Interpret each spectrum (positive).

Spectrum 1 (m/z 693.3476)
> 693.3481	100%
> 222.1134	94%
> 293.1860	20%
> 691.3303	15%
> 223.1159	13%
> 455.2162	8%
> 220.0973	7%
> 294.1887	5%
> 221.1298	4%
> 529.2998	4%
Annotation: [M+H]+ of C37H48N4O9, probably O=C(C=Cc1ccc(O)c(O)c1)NCCCN(CCCCNCCCNC(=O)CCc1ccc(O)c(O)c1)C(=O)CCc1ccc(O)c(O)c1. Likely class: Phenols. (p = 0.74). Elutes at 2.7 min.
Possible structures for C37H48N4O9 [M+H]+ (probability): O=C(C=Cc1ccc(O)c(O)c1)NCCCN(CCCCNCCCNC(=O)CCc1ccc(O)c(O)c1)C(=O)CCc1ccc(O)c(O)c1 (74%); none of these (26%)
Assigned peaks: 693.3481 C37H49N4O9+ precursor; 293.1860 C16H25N2O3+ from *CCCCNCCCNC(=O)CCc1ccc(O)c(O)c1; 222.1134 C12H16NO3+; 221.1298 C12H17N2O2+; 220.0973 C12H14NO3+

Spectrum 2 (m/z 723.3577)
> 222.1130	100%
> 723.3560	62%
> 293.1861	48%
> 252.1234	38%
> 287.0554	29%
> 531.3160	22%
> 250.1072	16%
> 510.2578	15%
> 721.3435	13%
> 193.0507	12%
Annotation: Ranked ion formulas (unconfirmed): C38H51N4O10+ (score 0.08, explains 97%). Elutes at 2.7 min.

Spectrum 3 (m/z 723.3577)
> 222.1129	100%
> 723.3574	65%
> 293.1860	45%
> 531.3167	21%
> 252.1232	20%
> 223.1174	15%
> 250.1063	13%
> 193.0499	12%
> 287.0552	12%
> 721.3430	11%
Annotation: Ranked ion formulas (unconfirmed): C38H51N4O10+ (score 0.10, explains 100%). Elutes at 2.7 min.

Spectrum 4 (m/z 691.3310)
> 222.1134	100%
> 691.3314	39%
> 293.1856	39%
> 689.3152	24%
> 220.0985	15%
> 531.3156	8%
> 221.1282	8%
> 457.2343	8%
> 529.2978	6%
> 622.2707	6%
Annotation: Ion formula probably C37H47N4O9+. (p = 0.70). Elutes at 2.7 min.
Possible structures for C37H46N4O9 [M+H]+ (probability): O=C(C=Cc1ccc(O)c(O)c1)NCCCN(CCCCNCCCNC(=O)CCc1ccc(O)c(O)c1)C(=O)C=Cc1ccc(O)c(O)c1 (in silico) (15%); none of these (85%)
Assigned peaks: 691.3314 C37H47N4O9+ precursor; 622.2707 C33H40N3O9+ (C4H7N lost); 293.1856 C16H25N2O3+; 222.1134 C12H16NO3+; 221.1282 C12H17N2O2+; 220.0985 C12H14NO3+

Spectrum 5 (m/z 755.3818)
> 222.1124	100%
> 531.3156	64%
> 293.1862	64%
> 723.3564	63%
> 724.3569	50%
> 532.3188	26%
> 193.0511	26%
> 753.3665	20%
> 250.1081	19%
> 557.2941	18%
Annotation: Mass differences fit CH4O to 723.3564. Elutes at 2.8 min.

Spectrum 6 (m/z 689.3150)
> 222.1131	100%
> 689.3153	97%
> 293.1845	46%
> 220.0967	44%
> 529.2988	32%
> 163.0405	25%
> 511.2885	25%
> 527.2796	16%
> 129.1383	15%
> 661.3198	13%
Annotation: Mass differences fit CO to 661.3198. Small ions: 129.1383 C7H17N2+. Elutes at 2.8 min.

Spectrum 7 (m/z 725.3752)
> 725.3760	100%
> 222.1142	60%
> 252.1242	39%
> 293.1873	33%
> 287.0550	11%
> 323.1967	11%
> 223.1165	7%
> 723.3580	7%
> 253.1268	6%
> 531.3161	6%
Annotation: Ion formula probably C38H53N4O10+. (p = 0.55). Elutes at 2.8 min.
Assigned peaks: 725.3760 C38H53N4O10+ precursor; 323.1967 C17H27N2O4+; 293.1873 C16H25N2O3+; 252.1242 C13H18NO4+

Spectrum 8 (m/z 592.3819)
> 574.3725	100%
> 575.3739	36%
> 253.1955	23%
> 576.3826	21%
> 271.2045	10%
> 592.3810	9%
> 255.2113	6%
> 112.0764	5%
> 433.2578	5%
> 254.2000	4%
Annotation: Ion C33H54NO8+, likely [M+H]+ of C33H53NO8; structure open. Likely class: Steroids and steroid derivatives. (p = 0.74). Elutes at 2.8 min.
Assigned peaks: 592.3810 C33H54NO8+ precursor; 574.3725 C33H52NO7+ (H2O lost); 433.2578 C25H37O6+; 271.2045 C19H27O+; 255.2113 C19H27+; 253.1955 C19H25+; 112.0764 C6H10NO+

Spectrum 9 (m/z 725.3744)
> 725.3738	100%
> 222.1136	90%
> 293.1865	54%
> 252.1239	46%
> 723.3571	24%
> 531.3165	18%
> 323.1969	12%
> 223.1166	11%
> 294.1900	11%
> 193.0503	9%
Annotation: Ion formula probably C38H53N4O10+. (p = 0.55). Elutes at 2.9 min.
Assigned peaks: 725.3738 C38H53N4O10+ precursor; 323.1969 C17H27N2O4+; 293.1865 C16H25N2O3+; 252.1239 C13H18NO4+; 222.1136 C12H16NO3+

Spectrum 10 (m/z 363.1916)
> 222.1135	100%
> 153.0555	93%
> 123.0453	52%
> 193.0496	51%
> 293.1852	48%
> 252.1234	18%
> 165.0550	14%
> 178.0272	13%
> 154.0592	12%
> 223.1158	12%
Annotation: Small ions: 123.0453 C7H7O2+. Ranked ion formulas (unconfirmed): C19H27N2O5+ (score 0.27, explains 87%). Elutes at 2.9 min.

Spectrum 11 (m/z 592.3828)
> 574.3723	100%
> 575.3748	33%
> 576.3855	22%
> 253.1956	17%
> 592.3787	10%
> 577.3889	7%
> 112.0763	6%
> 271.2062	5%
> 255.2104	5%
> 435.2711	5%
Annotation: Ion C33H54NO8+, likely [M+H]+ of C33H53NO8; structure open. Likely class: Steroids and steroid derivatives. (p = 0.74). Elutes at 2.9 min.
Assigned peaks: 592.3787 C33H54NO8+ precursor; 574.3723 C33H52NO7+ (H2O lost); 435.2711 C25H39O6+; 271.2062 C19H27O+; 255.2104 C19H27+; 253.1956 C19H25+; 112.0763 C6H10NO+

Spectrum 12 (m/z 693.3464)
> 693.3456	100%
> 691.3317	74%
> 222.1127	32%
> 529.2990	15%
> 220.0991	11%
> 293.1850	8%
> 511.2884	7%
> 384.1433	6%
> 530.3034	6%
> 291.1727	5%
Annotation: Ion formula probably C37H49N4O9+. This scan alone may not settle the call. Elutes at 2.9 min.

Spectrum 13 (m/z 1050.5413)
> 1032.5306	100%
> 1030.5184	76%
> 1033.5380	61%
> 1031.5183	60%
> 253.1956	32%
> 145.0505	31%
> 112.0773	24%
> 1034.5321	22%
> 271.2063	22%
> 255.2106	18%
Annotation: Ion C50H84NO22+, likely [M+H]+ of C50H83NO22; structure open. Likely class: Steroids and steroid derivatives. (p = 0.77). Elutes at 2.9 min.
Possible structures for C50H83NO22 [M+H]+ (probability): Lycoperoside H, CC1CNC2C(C)C3C(CC4C5CCC6CC(OC7OC(CO)C(OC8OC(CO)C(O)C(OC9OCC(O)C(O)C9O)C8OC8OC(CO)C(O)C(O)C8O)C(O)C7O)CCC6(C)C5CCC43C)OC2(O)C1 (10%); CC1CNC2(OC3CC4C5CCC6CC(OC7OC(CO)C(OC8OC(CO)C(O)C(OC9OCC(O)C(O)C9O)C8OC8OC(CO)C(O)C(O)C8O)C(O)C7O)CCC6(C)C5CCC4(C)C3C2C)C(O)C1 (in silico) (8%); CC1CCC2(CC3OC4C5CCC6CC(OC7OC(CO)C(OC8C(CO)OC(O)C(OOC9OC(CO)C(O)C(O)C9O)C8OC8CC(O)C(O)C(O)O8)C(O)C7O)CCC6(C)C5CCC4(C)C3C2C)NC1 (4%); none of these (78%)
Assigned peaks: 1032.5306 C50H82NO21+ (H2O lost); 271.2063 C19H27O+; 255.2106 C19H27+; 253.1956 C19H25+; 145.0505 C6H9O4+

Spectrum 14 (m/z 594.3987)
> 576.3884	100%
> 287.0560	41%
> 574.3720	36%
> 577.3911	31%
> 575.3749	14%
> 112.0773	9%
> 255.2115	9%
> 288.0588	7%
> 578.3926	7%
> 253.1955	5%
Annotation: Ion formula probably C33H56NO8+. Likely class: Steroids and steroid derivatives. (p = 0.85). Elutes at 3.0 min.
Assigned peaks: 576.3884 C33H54NO7+ (H2O lost); 287.0560 C15H11O6+; 255.2115 C19H27+; 253.1955 C19H25+

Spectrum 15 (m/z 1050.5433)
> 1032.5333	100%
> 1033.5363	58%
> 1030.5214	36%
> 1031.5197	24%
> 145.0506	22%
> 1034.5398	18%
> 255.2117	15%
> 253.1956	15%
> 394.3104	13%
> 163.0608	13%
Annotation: Ion C50H84NO22+, likely [M+H]+ of C50H83NO22; structure open. Likely class: Steroids and steroid derivatives. (p = 0.78). Elutes at 3.0 min.
Possible structures for C50H83NO22 [M+H]+ (probability): Lycoperoside H, CC1CNC2C(C)C3C(CC4C5CCC6CC(OC7OC(CO)C(OC8OC(CO)C(O)C(OC9OCC(O)C(O)C9O)C8OC8OC(CO)C(O)C(O)C8O)C(O)C7O)CCC6(C)C5CCC43C)OC2(O)C1 (10%); CC1CNC2(OC3CC4C5CCC6CC(OC7OC(CO)C(OC8OC(CO)C(O)C(OC9OCC(O)C(O)C9O)C8OC8OC(CO)C(O)C(O)C8O)C(O)C7O)CCC6(C)C5CCC4(C)C3C2C)C(O)C1 (in silico) (8%); CC1CCC2(CC3OC4C5CCC6CC(OC7OC(CO)C(OC8C(CO)OC(O)C(OOC9OC(CO)C(O)C(O)C9O)C8OC8CC(O)C(O)C(O)O8)C(O)C7O)CCC6(C)C5CCC4(C)C3C2C)NC1 (4%); none of these (78%)
Assigned peaks: 1032.5333 C50H82NO21+ (H2O lost); 394.3104 C27H40NO+; 255.2117 C19H27+; 253.1956 C19H25+; 163.0608 C6H11O5+; 145.0506 C6H9O4+

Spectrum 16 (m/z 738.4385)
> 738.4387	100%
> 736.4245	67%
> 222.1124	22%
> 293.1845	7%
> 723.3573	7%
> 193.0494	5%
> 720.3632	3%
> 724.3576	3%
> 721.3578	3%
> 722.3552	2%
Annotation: Ranked ion formulas (unconfirmed): C39H64NO12+ (score 0.10, explains 64%). Elutes at 3.0 min.

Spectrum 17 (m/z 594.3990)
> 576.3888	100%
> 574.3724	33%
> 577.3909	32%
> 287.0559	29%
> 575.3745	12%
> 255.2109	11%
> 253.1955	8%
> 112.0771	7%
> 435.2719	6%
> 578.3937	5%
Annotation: Ion formula probably C33H56NO8+. Likely class: Steroids and steroid derivatives. (p = 0.85). Elutes at 3.0 min.
Assigned peaks: 576.3888 C33H54NO7+ (H2O lost); 435.2719 C25H39O6+; 287.0559 C15H11O6+; 255.2109 C19H27+; 253.1955 C19H25+

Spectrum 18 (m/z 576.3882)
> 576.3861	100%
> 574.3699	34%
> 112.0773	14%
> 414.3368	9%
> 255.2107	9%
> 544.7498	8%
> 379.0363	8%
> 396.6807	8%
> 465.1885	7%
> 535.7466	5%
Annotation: The ion is C33H54NO7+. Another ion of the same compound would help confirm this. Elutes at 3.0 min.

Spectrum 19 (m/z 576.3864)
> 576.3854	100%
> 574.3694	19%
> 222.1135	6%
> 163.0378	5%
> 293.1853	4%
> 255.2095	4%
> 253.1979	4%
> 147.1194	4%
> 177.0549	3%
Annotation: Ion formula probably C33H54NO7+. This scan alone may not settle the call. Elutes at 3.1 min.

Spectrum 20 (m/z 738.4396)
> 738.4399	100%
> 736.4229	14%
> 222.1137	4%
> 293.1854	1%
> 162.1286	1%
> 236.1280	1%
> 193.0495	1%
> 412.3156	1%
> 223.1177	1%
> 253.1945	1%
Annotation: Ion formula probably C39H64NO12+. This scan alone may not settle the call. Elutes at 3.1 min.

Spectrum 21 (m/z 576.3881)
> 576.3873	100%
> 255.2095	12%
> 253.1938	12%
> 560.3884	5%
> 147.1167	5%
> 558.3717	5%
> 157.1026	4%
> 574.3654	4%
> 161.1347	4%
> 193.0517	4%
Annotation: Ion C33H54NO7+, likely [M+H]+ of C33H53NO7; structure open. Likely class: Steroids and steroid derivatives. (p = 0.73). Elutes at 3.1 min.
Possible structures (probability): 3beta-{O-glucopyranosyloxy}-22alphaN-spirosol-5-ene, CC1CCC2(NC1)OC1CC3C4CC=C5CC(OC6OC(CO)C(O)C(O)C6O)CCC5(C)C4CCC3(C)C1C2C as [M+H]+ (28%); CC1CCC2(OC1)OC1CC3C4CC=C5CC(OC6OC7COC(C7O)C6O)CCC5(C)C4CCC3(C)C1C2C as [M+NH4]+ (5%); none of these (67%)
Assigned peaks: 576.3873 C33H54NO7+ precursor; 255.2095 C19H27+; 253.1938 C19H25+; 147.1167 C11H15+

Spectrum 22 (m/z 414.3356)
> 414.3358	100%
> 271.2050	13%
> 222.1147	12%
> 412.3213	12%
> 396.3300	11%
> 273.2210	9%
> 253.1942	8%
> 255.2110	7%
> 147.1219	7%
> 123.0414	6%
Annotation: Ion C27H44NO2+, likely [M+H]+ of C27H43NO2; structure open. Elutes at 3.2 min.

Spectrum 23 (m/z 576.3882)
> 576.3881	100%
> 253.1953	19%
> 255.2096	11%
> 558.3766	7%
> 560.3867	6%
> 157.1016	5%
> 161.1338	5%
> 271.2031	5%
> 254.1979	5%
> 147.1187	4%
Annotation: Tentatively 3beta-{O-glucopyranosyloxy}-22alphaN-spirosol-5-ene, CC1CCC2(NC1)OC1CC3C4CC=C5CC(OC6OC(CO)C(O)C(O)C6O)CCC5(C)C4CCC3(C)C1C2C or a related isomer (C33H53NO7, [M+H]+). Likely class: Steroids and steroid derivatives. (p = 0.57). Elutes at 3.2 min.
Possible structures for C33H53NO7 [M+H]+ (probability): 3beta-{O-glucopyranosyloxy}-22alphaN-spirosol-5-ene, CC1CCC2(NC1)OC1CC3C4CC=C5CC(OC6OC(CO)C(O)C(O)C6O)CCC5(C)C4CCC3(C)C1C2C (57%); CC1CC(O)C2C(C)C3C(CC4C5CC=C6CC(OC7OC(CO)C(O)C(O)C7O)CCC6(C)C5CCC43C)N2C1 (4%); none of these (39%)
Assigned peaks: 576.3881 C33H54NO7+ precursor; 558.3766 C33H52NO6+ (H2O lost); 255.2096 C19H27+; 253.1953 C19H25+; 157.1016 C12H13+

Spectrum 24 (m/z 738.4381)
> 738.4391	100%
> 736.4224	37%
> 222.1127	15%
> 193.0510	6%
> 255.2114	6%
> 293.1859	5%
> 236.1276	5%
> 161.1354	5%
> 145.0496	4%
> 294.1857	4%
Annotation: Ion formula probably C39H64NO12+. This scan alone may not settle the call. Elutes at 3.2 min.

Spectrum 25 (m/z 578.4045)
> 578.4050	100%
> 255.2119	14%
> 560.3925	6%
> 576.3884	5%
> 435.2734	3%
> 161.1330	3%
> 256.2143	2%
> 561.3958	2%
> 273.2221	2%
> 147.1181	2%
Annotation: Likely CC1CCC2(NC1)OC1CC3C4CCC5CC(OC6OC(CO)C(O)C(O)C6O)CCC5(C)C4CCC3(C)C1C2C or a close isomer (C33H55NO7, [M+H]+). Likely class: Steroids and steroid derivatives. (p = 0.71). Elutes at 3.2 min.
Possible structures for C33H55NO7 [M+H]+ (probability): CC1CCC2(NC1)OC1CC3C4CCC5CC(OC6OC(CO)C(O)C(O)C6O)CCC5(C)C4CCC3(C)C1C2C (71%); none of these (29%)
Assigned peaks: 578.4050 C33H56NO7+ precursor; 560.3925 C33H54NO6+ (H2O lost); 435.2734 C25H39O6+; 273.2221 C19H29O+; 255.2119 C19H27+; 161.1330 C12H17+; 147.1181 C11H15+

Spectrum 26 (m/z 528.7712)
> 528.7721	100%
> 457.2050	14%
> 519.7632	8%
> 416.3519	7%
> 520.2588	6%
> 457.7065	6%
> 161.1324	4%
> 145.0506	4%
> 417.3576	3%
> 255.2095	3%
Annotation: Small ions: 161.1324 C12H17+. Elutes at 3.2 min.

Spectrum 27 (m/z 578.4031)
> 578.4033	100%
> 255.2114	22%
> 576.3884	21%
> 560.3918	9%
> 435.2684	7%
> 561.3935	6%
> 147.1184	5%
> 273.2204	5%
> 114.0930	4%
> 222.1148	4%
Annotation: Ion C33H56NO7+, likely [M+H]+ of C33H55NO7; structure open. Elutes at 3.2 min.

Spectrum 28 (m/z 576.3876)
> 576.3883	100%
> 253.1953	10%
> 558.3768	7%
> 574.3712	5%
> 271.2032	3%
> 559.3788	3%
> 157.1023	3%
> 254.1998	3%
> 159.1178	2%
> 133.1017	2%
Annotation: Tentatively 3beta-{O-glucopyranosyloxy}-22alphaN-spirosol-5-ene, CC1CCC2(NC1)OC1CC3C4CC=C5CC(OC6OC(CO)C(O)C(O)C6O)CCC5(C)C4CCC3(C)C1C2C or a related isomer (C33H53NO7, [M+H]+). Likely class: Steroids and steroid derivatives. (p = 0.53). Elutes at 3.4 min.
Possible structures for C33H53NO7 [M+H]+ (probability): 3beta-{O-glucopyranosyloxy}-22alphaN-spirosol-5-ene, CC1CCC2(NC1)OC1CC3C4CC=C5CC(OC6OC(CO)C(O)C(O)C6O)CCC5(C)C4CCC3(C)C1C2C (53%); none of these (47%)
Assigned peaks: 576.3883 C33H54NO7+ precursor; 558.3768 C33H52NO6+ (H2O lost); 253.1953 C19H25+; 159.1178 C12H15+; 157.1023 C12H13+; 133.1017 C10H13+

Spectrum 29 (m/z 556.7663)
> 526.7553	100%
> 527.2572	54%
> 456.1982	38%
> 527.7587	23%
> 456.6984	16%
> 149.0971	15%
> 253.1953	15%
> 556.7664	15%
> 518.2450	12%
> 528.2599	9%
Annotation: Mass differences fit CH2O to 526.7553. Small ions: 149.0971 C10H13O+. Elutes at 3.4 min.

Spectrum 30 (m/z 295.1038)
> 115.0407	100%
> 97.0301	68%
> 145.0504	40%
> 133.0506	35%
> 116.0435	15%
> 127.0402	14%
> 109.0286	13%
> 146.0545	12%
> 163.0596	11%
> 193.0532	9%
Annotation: Ion formula probably C11H19O9+. May be an in-source fragment. Some main peaks are unassigned, so the spectrum may be mixed. Elutes at 3.4 min.

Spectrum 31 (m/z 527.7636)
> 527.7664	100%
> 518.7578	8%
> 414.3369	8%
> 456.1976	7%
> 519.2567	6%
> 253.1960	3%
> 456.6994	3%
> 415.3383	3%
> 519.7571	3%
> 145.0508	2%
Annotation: No annotation. Elutes at 3.4 min.

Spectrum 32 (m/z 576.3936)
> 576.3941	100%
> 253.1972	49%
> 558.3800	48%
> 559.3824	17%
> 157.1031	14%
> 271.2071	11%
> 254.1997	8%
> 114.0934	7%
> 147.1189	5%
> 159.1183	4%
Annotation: Ion formula probably C33H54NO7+. Elutes at 3.4 min.

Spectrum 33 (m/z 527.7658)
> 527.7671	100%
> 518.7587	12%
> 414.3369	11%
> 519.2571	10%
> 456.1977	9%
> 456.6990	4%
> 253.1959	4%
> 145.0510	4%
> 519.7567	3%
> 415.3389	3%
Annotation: Not annotated. Elutes at 3.4 min.

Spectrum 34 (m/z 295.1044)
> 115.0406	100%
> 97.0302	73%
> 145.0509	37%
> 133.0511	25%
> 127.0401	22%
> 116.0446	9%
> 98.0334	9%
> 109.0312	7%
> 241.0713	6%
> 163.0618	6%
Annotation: Ion formula probably C11H19O9+. May be an in-source fragment. Some main peaks are unassigned, so the spectrum may be mixed. Elutes at 3.4 min.

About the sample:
Organism or sample type: Solanum lycopersicum
Acquired on: maXis
Sample: material: petiole; method: maXis QTOF, C18, positive mode
Dataset: 3D Nightshade MaXis
